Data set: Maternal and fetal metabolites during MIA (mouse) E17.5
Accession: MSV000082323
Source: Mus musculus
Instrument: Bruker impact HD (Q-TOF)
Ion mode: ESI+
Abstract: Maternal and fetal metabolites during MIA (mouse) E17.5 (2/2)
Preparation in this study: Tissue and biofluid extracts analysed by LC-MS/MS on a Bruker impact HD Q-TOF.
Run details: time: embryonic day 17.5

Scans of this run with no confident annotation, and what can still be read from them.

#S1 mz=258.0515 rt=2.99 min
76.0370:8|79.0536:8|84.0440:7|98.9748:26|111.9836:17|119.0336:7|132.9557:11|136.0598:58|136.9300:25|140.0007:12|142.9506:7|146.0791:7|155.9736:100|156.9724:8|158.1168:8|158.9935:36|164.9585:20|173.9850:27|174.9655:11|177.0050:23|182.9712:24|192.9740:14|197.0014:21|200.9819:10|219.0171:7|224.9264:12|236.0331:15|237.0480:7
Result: Small ions: 84.0440 C4H6NO+, 79.0536 C6H7+.

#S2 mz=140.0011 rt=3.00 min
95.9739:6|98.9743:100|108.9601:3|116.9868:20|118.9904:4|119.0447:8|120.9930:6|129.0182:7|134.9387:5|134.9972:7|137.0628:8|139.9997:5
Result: Reads as inorganic or metal-containing ion.

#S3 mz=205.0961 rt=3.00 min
98.9767:15|102.9701:6|111.8430:8|115.0509:5|116.9838:8|118.0620:13|122.0316:8|128.0469:6|131.0759:7|132.0823:8|144.0436:12 <C9H6NO+ loss of C2H7NO>|145.0524:7|145.1061:6|146.0582:22|152.0032:7|158.9895:11|159.0891:9|162.0521:6|162.9866:5|177.0303:5|181.0003:16|181.0285:5|181.9733:7|183.0255:7|188.0699:100 <C11H10NO2+ loss of NH3>|189.0706:16|199.1227:6|205.0971:22 <C11H13N2O2+ precursor>
Result: Best ion formula, uncertain: C11H13N2O2+.
Candidates for C11H12N2O2 [M+H]+, with the chance of each: Tryptophan, NC(Cc1c[nH]c2ccccc12)C(=O)O (26%); 2-(1H-indol-3-ylmethylamino)acetic acid, O=C(O)CNCc1c[nH]c2ccccc12 (6%); something else (68%)

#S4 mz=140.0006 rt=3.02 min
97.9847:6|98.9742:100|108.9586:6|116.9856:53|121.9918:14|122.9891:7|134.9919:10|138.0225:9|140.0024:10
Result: Reads as inorganic or metal-containing ion.

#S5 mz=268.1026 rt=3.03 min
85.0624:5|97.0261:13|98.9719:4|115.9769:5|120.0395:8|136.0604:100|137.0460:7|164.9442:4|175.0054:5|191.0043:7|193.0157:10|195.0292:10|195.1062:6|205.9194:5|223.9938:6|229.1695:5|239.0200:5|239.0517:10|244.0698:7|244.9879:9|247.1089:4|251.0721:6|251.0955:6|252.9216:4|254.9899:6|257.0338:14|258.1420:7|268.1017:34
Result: Precursor loses C5H8O4 to 136.0604.

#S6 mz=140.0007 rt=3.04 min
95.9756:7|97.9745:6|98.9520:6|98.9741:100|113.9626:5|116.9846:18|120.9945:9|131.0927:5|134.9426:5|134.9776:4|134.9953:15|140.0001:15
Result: Reads as inorganic or metal-containing ion.

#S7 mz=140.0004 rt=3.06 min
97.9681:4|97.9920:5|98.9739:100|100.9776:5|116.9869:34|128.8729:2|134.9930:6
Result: Reads as inorganic or metal-containing ion.

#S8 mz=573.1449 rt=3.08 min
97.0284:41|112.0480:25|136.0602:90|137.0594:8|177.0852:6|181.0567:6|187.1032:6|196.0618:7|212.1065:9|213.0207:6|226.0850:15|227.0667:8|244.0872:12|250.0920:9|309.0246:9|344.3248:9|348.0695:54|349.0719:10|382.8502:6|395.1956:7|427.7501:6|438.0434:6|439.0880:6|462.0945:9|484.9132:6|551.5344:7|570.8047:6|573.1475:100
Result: Small ions: 97.0284 C5H5O2+. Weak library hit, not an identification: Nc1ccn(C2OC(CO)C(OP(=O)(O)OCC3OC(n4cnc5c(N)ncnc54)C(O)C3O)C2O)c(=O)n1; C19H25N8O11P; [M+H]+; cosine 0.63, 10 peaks.
